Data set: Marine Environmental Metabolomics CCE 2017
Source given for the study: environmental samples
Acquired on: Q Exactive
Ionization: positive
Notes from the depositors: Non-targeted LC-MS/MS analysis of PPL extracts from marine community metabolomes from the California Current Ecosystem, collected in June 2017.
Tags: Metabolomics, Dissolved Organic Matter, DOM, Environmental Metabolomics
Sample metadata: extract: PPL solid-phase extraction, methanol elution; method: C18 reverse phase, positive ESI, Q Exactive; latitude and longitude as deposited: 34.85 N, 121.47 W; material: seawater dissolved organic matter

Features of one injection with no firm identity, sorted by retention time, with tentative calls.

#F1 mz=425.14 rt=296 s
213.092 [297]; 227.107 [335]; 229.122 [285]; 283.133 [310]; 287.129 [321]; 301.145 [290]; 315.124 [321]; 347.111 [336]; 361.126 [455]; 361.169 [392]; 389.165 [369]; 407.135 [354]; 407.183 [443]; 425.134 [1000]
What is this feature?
Probably not a sample metabolite as such: calcium adduct ion, CaC15H31NO8S+.

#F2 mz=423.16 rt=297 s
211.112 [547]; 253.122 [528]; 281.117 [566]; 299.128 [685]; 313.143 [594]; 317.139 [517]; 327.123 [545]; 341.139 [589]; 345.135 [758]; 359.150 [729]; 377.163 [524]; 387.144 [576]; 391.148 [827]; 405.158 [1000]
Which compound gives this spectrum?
Probably not a sample metabolite as such: calcium adduct ion, CaC16H33NO7S+. This scan alone may not settle the call.

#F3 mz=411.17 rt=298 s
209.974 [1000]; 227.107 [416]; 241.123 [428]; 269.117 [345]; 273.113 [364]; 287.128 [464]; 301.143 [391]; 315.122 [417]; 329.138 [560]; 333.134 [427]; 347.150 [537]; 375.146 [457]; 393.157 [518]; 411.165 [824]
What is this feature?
Probably not a sample metabolite as such: calcium adduct ion, CaC16H34NO6Cl+.
